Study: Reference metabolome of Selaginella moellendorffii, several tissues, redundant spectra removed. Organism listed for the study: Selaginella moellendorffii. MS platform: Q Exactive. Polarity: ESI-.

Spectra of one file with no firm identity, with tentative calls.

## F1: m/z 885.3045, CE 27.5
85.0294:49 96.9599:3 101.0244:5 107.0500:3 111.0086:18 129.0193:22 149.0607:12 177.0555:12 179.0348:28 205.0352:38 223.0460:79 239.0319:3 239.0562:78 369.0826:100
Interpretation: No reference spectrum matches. Formula: undetermined. Small ions: 111.0086 C5H3O3-, 101.0244 C4H5O3-, 85.0294 C4H5O2-.

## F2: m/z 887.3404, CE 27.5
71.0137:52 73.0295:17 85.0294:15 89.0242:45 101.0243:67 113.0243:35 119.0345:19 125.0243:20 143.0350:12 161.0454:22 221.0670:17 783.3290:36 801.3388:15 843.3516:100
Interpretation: Tentative composition C37H59O24-.
Peaks: m/z 71.0137 C3H3O2-; m/z 73.0295 C3H5O2-; m/z 85.0294 C4H5O2-; m/z 89.0242 C3H5O3-; m/z 101.0243 C4H5O3-; m/z 113.0243 C5H5O3-; m/z 119.0345 C4H7O4-; m/z 125.0243 C6H5O3-; m/z 143.0350 C6H7O4-; m/z 161.0454 C6H9O5-; m/z 221.0670 C8H13O7-; m/z 783.3290 C34H55O20-; m/z 801.3388 C34H57O21- (C3H2O3 lost); m/z 843.3516 C36H59O22- (CO2 lost)

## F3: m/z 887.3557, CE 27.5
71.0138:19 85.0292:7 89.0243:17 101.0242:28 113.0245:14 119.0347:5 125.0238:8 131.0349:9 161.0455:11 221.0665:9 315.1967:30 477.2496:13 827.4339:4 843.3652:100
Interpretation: Tentative composition C41H59O21-.
Peaks: m/z 71.0138 C3H3O2-; m/z 85.0292 C4H5O2-; m/z 89.0243 C3H5O3-; m/z 101.0242 C4H5O3-; m/z 113.0245 C5H5O3-; m/z 119.0347 C4H7O4-; m/z 125.0238 C6H5O3-; m/z 131.0349 C5H7O4-; m/z 161.0455 C6H9O5-; m/z 221.0665 C8H13O7-; m/z 315.1967 C20H27O3-; m/z 477.2496 C26H37O8-; m/z 843.3652 C40H59O19- (CO2 lost)

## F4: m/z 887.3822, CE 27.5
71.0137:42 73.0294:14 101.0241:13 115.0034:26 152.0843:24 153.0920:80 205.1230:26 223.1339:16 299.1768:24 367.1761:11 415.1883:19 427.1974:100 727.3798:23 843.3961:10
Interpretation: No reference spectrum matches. Formula: undetermined. Small ions: 115.0034 C4H3O4-, 101.0241 C4H5O3-, 73.0294 C3H5O2-, 71.0137 C3H3O2-.

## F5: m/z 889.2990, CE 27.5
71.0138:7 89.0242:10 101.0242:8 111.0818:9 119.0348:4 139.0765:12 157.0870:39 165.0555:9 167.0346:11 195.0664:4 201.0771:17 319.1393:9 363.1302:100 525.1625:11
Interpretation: Tentative composition C39H53O23-.
Peaks: m/z 71.0138 C3H3O2-; m/z 89.0242 C3H5O3-; m/z 101.0242 C4H5O3-; m/z 111.0818 C7H11O-; m/z 139.0765 C8H11O2-; m/z 157.0870 C8H13O3-; m/z 165.0555 C9H9O3-; m/z 167.0346 C8H7O4-; m/z 195.0664 C10H11O4-; m/z 201.0771 C9H13O5-; m/z 319.1393 C14H23O8-; m/z 363.1302 C15H23O10-; m/z 525.1625 C24H29O13-

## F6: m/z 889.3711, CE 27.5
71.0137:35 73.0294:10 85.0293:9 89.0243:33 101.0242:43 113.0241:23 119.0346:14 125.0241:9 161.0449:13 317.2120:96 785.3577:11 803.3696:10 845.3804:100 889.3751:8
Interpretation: Tentative composition C41H61O21-.
Peaks: m/z 71.0137 C3H3O2-; m/z 73.0294 C3H5O2-; m/z 85.0293 C4H5O2-; m/z 89.0243 C3H5O3-; m/z 101.0242 C4H5O3-; m/z 113.0241 C5H5O3-; m/z 119.0346 C4H7O4-; m/z 125.0241 C6H5O3-; m/z 161.0449 C6H9O5-; m/z 317.2120 C20H29O3-; m/z 803.3696 C38H59O18- (C3H2O3 lost); m/z 845.3804 C40H61O19- (CO2 lost); m/z 889.3751 C41H61O21- precursor

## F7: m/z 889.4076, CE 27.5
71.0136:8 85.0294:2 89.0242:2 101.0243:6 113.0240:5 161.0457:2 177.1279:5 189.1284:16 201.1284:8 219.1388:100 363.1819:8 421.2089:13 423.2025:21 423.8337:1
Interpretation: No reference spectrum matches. Formula: undetermined. Small ions: 101.0243 C4H5O3-, 71.0136 C3H3O2-.

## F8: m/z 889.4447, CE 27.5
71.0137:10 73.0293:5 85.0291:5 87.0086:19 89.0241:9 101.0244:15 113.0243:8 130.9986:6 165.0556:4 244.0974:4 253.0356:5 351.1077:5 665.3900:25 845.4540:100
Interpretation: Tentative composition C43H69O19-.
Peaks: m/z 71.0137 C3H3O2-; m/z 73.0293 C3H5O2-; m/z 85.0291 C4H5O2-; m/z 87.0086 C3H3O3-; m/z 89.0241 C3H5O3-; m/z 101.0244 C4H5O3-; m/z 113.0243 C5H5O3-; m/z 130.9986 C4H3O5-; m/z 165.0556 C9H9O3-; m/z 253.0356 C11H9O7-; m/z 665.3900 C36H57O11-; m/z 845.4540 C42H69O17- (CO2 lost)

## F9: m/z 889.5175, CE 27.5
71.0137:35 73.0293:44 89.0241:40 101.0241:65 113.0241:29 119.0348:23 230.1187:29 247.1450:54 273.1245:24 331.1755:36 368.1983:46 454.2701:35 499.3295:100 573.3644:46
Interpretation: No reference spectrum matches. Formula: undetermined. Small ions: 113.0241 C5H5O3-, 101.0241 C4H5O3-, 89.0241 C3H5O3-, 73.0293 C3H5O2-, 71.0137 C3H3O2-. Commonly read as 113.0241 (hexuronic acid or hexose fragment), 89.0241 (lactate), though other structures fit.

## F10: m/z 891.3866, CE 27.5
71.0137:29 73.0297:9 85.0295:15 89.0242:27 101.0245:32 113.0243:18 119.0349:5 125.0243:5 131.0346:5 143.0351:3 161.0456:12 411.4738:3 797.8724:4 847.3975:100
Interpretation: Likely formula C41H64O21 ([M-H]-, ion C41H63O21-).
Peaks: m/z 71.0137 C3H3O2-; m/z 73.0297 C3H5O2-; m/z 85.0295 C4H5O2-; m/z 89.0242 C3H5O3-; m/z 101.0245 C4H5O3-; m/z 113.0243 C5H5O3-; m/z 119.0349 C4H7O4-; m/z 125.0243 C6H5O3-; m/z 131.0346 C5H7O4-; m/z 161.0456 C6H9O5-; m/z 847.3975 C40H63O19- (CO2 lost)

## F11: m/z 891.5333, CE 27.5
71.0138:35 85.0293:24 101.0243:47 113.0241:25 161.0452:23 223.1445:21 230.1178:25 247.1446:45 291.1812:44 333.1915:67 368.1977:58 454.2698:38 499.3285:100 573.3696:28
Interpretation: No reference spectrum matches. Formula: undetermined. Small ions: 113.0241 C5H5O3-, 101.0243 C4H5O3-, 85.0293 C4H5O2-, 71.0138 C3H3O2-. Commonly read as 113.0241 (hexuronic acid or hexose fragment), though other structures fit.

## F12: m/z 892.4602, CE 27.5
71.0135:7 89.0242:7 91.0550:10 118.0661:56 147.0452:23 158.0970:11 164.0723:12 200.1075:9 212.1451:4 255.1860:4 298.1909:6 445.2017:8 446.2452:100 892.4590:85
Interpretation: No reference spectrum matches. Formula: undetermined. Small ions: 118.0661 C8H8N-, 91.0550 C7H7-, 89.0242 C3H5O3-, 71.0135 C3H3O2-.

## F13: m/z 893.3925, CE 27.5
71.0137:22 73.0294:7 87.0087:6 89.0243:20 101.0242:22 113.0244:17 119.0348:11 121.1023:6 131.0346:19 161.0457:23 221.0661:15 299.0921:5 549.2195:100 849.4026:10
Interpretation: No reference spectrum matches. Formula: undetermined. Small ions: 121.1023 C9H13-, 113.0244 C5H5O3-, 101.0242 C4H5O3-, 89.0243 C3H5O3-, 87.0087 C3H3O3-, 73.0294 C3H5O2-, 71.0137 C3H3O2-. Commonly read as 113.0244 (hexuronic acid or hexose fragment), 89.0243 (lactate), though other structures fit.

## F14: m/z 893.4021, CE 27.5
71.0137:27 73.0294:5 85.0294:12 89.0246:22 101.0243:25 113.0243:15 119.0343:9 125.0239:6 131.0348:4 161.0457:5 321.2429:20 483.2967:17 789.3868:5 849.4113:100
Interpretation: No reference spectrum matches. Formula: undetermined. Neutral losses: CO2 to 849.4113. Small ions: 113.0243 C5H5O3-, 101.0243 C4H5O3-, 89.0246 C3H5O3-, 85.0294 C4H5O2-, 73.0294 C3H5O2-, 71.0137 C3H3O2-. Commonly read as 89.0246 (lactate), though other structures fit.

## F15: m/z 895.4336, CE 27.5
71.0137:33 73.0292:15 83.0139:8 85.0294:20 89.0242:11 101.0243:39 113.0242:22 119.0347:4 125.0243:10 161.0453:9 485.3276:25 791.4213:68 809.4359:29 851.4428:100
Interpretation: Likely formula C45H68O18 ([M-H]-, ion C45H67O18-).
Peaks: m/z 71.0137 C3H3O2-; m/z 73.0292 C3H5O2-; m/z 83.0139 C4H3O2-; m/z 85.0294 C4H5O2-; m/z 89.0242 C3H5O3-; m/z 101.0243 C4H5O3-; m/z 113.0242 C5H5O3-; m/z 125.0243 C6H5O3-; m/z 161.0453 C6H9O5-; m/z 485.3276 C30H45O5-; m/z 791.4213 C42H63O14-; m/z 809.4359 C42H65O15- (C3H2O3 lost); m/z 851.4428 C44H67O16- (CO2 lost)

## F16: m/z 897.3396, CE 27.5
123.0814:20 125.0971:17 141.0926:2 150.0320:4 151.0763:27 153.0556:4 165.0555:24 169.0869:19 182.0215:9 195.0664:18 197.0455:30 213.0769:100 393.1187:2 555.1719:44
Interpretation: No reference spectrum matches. Formula: undetermined. Small ions: 125.0971 C8H13O-, 123.0814 C8H11O-.

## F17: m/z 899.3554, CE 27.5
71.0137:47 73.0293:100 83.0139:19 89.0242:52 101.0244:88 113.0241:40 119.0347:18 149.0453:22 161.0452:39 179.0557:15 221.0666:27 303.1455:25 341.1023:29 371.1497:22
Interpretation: Tentative composition C42H59O21-.
Peaks: m/z 71.0137 C3H3O2-; m/z 73.0293 C3H5O2-; m/z 83.0139 C4H3O2-; m/z 89.0242 C3H5O3-; m/z 101.0244 C4H5O3-; m/z 113.0241 C5H5O3-; m/z 119.0347 C4H7O4-; m/z 149.0453 C5H9O5-; m/z 161.0452 C6H9O5-; m/z 179.0557 C6H11O6-; m/z 221.0666 C8H13O7-; m/z 303.1455 C14H23O7-; m/z 371.1497 C21H23O6-

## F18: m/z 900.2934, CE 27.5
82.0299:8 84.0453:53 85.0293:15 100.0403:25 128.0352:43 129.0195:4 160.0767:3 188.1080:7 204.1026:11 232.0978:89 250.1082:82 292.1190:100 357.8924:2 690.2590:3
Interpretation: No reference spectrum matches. Formula: undetermined. Small ions: 128.0352 C5H6NO3-, 100.0403 C4H6NO2-, 85.0293 C4H5O2-, 84.0453 C4H6NO-, 82.0299 C4H4NO-.

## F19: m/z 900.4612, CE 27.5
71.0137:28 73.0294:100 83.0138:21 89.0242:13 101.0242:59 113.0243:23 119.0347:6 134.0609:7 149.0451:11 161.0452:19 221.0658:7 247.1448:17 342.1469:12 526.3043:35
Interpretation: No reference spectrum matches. Formula: undetermined. Small ions: 134.0609 C8H8NO-, 113.0243 C5H5O3-, 101.0242 C4H5O3-, 89.0242 C3H5O3-, 83.0138 C4H3O2-, 73.0294 C3H5O2-, 71.0137 C3H3O2-. Commonly read as 113.0243 (hexuronic acid or hexose fragment), though other structures fit.

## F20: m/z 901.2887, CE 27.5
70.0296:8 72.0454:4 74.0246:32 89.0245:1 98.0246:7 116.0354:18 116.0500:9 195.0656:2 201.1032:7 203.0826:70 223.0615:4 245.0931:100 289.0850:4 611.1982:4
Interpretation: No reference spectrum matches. Formula: undetermined. Small ions: 116.0354 C4H6NO3-, 98.0246 C4H4NO2-, 74.0246 C2H4NO2-, 70.0296 C3H4NO-. Commonly read as 74.0246 (glycinate), though other structures fit.

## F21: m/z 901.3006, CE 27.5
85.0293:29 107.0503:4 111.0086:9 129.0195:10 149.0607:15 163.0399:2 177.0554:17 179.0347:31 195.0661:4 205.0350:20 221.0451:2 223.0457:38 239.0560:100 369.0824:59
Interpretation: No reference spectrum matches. Formula: undetermined. Small ions: 129.0195 C5H5O4-, 111.0086 C5H3O3-, 85.0293 C4H5O2-.

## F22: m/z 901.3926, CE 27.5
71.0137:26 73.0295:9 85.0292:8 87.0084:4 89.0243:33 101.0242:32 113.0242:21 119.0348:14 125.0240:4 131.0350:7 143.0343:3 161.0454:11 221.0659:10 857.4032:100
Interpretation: Tentative composition C39H65O23-.
Peaks: m/z 71.0137 C3H3O2-; m/z 73.0295 C3H5O2-; m/z 85.0292 C4H5O2-; m/z 89.0243 C3H5O3-; m/z 101.0242 C4H5O3-; m/z 113.0242 C5H5O3-; m/z 119.0348 C4H7O4-; m/z 125.0240 C6H5O3-; m/z 131.0350 C5H7O4-; m/z 161.0454 C6H9O5-; m/z 857.4032 C38H65O21- (CO2 lost)

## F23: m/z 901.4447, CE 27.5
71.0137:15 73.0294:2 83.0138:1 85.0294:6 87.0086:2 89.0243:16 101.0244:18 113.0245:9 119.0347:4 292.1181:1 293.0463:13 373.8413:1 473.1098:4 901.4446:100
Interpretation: Tentative composition C44H69O19-. Class: Steroids and steroid derivatives.
Peaks: m/z 71.0137 C3H3O2-; m/z 73.0294 C3H5O2-; m/z 83.0138 C4H3O2-; m/z 85.0294 C4H5O2-; m/z 87.0086 C3H3O3-; m/z 89.0243 C3H5O3-; m/z 101.0244 C4H5O3-; m/z 113.0245 C5H5O3-; m/z 119.0347 C4H7O4-; m/z 293.0463 C17H9O5-; m/z 473.1098 C23H21O11-; m/z 901.4446 C44H69O19- precursor

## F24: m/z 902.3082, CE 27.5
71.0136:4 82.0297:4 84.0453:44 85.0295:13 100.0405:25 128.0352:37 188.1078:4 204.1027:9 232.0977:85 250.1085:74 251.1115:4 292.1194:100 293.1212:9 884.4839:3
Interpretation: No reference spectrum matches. Formula: undetermined. Small ions: 128.0352 C5H6NO3-, 100.0405 C4H6NO2-, 85.0295 C4H5O2-, 84.0453 C4H6NO-.

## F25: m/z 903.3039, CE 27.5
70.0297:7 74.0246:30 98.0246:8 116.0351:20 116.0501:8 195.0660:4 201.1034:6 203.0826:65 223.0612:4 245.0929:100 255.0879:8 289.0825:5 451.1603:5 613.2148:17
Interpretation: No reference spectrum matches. Formula: undetermined. Small ions: 116.0351 C4H6NO3-, 98.0246 C4H4NO2-, 74.0246 C2H4NO2-, 70.0297 C3H4NO-. Commonly read as 74.0246 (glycinate), though other structures fit.

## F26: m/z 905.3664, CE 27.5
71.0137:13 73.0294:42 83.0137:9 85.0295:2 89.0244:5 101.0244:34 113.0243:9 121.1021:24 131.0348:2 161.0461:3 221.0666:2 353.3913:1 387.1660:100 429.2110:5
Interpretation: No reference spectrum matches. Formula: undetermined. Small ions: 121.1021 C9H13-, 113.0243 C5H5O3-, 101.0244 C4H5O3-, 83.0137 C4H3O2-, 73.0294 C3H5O2-, 71.0137 C3H3O2-.

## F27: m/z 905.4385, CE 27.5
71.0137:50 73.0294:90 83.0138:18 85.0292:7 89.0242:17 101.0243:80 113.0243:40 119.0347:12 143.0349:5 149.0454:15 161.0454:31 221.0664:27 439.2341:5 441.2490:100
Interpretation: Tentatively COC1C(O)C(OC2CCC3(C)C(CCC4C3CCC3(C)C(C5COC(=O)C5)CCC43O)C2)OC(C)C1OC1OC(COC2OC(CO)C(O)C(O)C2O)C(O)C(O)C1O or a related isomer (C42H68O18, [M+HCOO]-).
Peaks: m/z 71.0137 C3H3O2-; m/z 73.0294 C3H5O2-; m/z 83.0138 C4H3O2-; m/z 85.0292 C4H5O2-; m/z 89.0242 C3H5O3-; m/z 101.0243 C4H5O3-; m/z 113.0243 C5H5O3-; m/z 119.0347 C4H7O4-; m/z 143.0349 C6H7O4-; m/z 149.0454 C5H9O5-; m/z 161.0454 C6H9O5-; m/z 221.0664 C8H13O7-; m/z 439.2341 C23H35O8-; m/z 441.2490 C23H37O8-

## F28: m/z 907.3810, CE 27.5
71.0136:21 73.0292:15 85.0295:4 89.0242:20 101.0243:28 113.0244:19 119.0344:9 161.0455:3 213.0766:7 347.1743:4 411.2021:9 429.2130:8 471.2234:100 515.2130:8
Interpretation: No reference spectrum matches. Formula: undetermined. Small ions: 113.0244 C5H5O3-, 101.0243 C4H5O3-, 89.0242 C3H5O3-, 73.0292 C3H5O2-, 71.0136 C3H3O2-. Commonly read as 113.0244 (hexuronic acid or hexose fragment), 89.0242 (lactate), though other structures fit.

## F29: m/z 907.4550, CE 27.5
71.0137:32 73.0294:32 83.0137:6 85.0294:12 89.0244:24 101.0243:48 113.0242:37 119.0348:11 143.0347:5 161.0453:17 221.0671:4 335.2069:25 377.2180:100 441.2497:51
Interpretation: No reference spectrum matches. Formula: undetermined. Small ions: 113.0242 C5H5O3-, 101.0243 C4H5O3-, 89.0244 C3H5O3-, 85.0294 C4H5O2-, 83.0137 C4H3O2-, 73.0294 C3H5O2-, 71.0137 C3H3O2-. Commonly read as 113.0242 (hexuronic acid or hexose fragment), 89.0244 (lactate), though other structures fit.
